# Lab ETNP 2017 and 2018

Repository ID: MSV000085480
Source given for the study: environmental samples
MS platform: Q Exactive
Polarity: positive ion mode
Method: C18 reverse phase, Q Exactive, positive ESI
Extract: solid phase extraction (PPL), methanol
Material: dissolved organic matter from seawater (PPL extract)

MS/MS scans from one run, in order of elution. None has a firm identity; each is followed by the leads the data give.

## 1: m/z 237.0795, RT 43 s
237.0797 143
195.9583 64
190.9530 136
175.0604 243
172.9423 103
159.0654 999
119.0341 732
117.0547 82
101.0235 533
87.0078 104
Formula candidates: C9H17O5S+ (67% of fragment height). If right, neutral C9H16O5S, [M+H]+. Assuming C9H17O5S+: peaks explained: 175.0604 C7H11O5+, 159.0654 C7H11O4+, 119.0341 C4H7O4+, 117.0547 C5H9O3+, 101.0235 C4H5O3+, 87.0078 C3H3O3+.

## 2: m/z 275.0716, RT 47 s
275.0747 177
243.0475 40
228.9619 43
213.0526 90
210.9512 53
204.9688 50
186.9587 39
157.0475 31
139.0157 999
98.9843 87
Formula candidates: C8H20O6PS+ (46% of fragment height).

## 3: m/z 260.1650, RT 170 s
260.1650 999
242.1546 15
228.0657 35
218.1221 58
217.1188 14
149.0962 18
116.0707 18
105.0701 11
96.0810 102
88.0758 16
Best ion formula, uncertain: C16H22NO2+.
Fragment ions: 88.0758: C4H10NO+ | 96.0810: C6H10N+ | 105.0701: C8H9+ | 116.0707: C5H10NO2+ | 149.0962: C10H13O+ | 242.1546: C16H20NO+ (loss of H2O) | 260.1650: C16H22NO2+ (precursor)

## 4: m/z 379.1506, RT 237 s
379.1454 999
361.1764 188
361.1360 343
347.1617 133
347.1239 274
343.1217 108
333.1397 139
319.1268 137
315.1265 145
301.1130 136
Precursor loses CH4O to 347.1239.

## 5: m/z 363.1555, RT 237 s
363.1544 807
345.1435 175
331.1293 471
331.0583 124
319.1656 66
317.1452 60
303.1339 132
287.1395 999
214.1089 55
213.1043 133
Likely formula C18H22N2O6 ([M+H]+, ion C18H23N2O6+).
Fragment ions: 287.1395: C16H19N2O3+ (loss of C2H4O3) | 303.1339: C16H19N2O4+ (loss of C2H4O2) | 319.1656: C17H23N2O4+ (loss of CO2) | 331.1293: C17H19N2O5+ (loss of CH4O) | 363.1544: C18H23N2O6+ (precursor)

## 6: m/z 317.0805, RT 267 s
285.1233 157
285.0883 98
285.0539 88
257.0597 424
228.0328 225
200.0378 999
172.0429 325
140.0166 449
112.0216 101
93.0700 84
Likely formula C12H16N2O6S ([M+H]+, ion C12H17N2O6S+). Likely class: Carboxylic acids and derivatives.
Fragment ions: 93.0700: C7H9+ | 112.0216: C5H6NS+ | 140.0166: C6H6NOS+ | 172.0429: C7H10NO2S+ | 200.0378: C8H10NO3S+ | 228.0328: C9H10NO4S+ (loss of C3H7NO2) | 257.0597: C10H13N2O4S+ (loss of C2H4O2) | 285.0539: C11H13N2O5S+ (loss of CH4O)

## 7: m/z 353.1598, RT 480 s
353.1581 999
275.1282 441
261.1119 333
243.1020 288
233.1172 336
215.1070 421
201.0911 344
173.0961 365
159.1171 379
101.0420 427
Likely formula C18H24O7 ([M+H]+, ion C18H25O7+).
Fragment ions: 159.1171: C12H15+ | 173.0961: C12H13O+ | 201.0911: C13H13O2+ | 215.1070: C14H15O2+ | 233.1172: C14H17O3+ | 243.1020: C15H15O3+ | 261.1119: C15H17O4+ (loss of C3H8O3) | 275.1282: C16H19O4+ (loss of C2H6O3) | 353.1581: C18H25O7+ (precursor)

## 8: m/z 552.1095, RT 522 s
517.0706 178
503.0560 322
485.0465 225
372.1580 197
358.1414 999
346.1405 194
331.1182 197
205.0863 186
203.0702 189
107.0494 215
Fragments with one fitting formula: 107.0494 C7H7O+.

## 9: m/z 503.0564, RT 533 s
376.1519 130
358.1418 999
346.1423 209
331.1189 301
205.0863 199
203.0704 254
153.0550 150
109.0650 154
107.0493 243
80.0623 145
Fragments with one fitting formula: 153.0550 C8H9O3+, 109.0650 C7H9O+, 107.0493 C7H7O+.

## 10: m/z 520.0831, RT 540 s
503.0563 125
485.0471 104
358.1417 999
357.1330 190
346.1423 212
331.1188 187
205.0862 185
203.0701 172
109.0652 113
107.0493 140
Precursor loses NH3 to 503.0563, H2O + NH3 to 485.0471. Fragments with one fitting formula: 109.0652 C7H9O+, 107.0493 C7H7O+.

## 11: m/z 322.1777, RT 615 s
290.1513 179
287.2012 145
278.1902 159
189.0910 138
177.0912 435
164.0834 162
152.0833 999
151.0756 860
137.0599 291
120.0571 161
Precursor loses CH4O to 290.1513. Formula candidates: C14H29NO5P+ (84% of fragment height).

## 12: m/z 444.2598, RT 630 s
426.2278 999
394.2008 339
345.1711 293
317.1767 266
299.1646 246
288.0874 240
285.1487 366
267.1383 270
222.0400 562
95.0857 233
Ion formula C22H38NO8+; adduct and structure open.
Fragment ions: 95.0857: C7H11+ | 222.0400: C10H8NO5+ | 299.1646: C19H23O3+ | 345.1711: C20H25O5+ (loss of C2H13NO3)

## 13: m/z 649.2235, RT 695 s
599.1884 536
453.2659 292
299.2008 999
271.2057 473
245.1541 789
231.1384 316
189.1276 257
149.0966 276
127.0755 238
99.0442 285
Fragments with one fitting formula: 149.0966 C10H13O+, 127.0755 C7H11O2+, 99.0442 C5H7O2+.
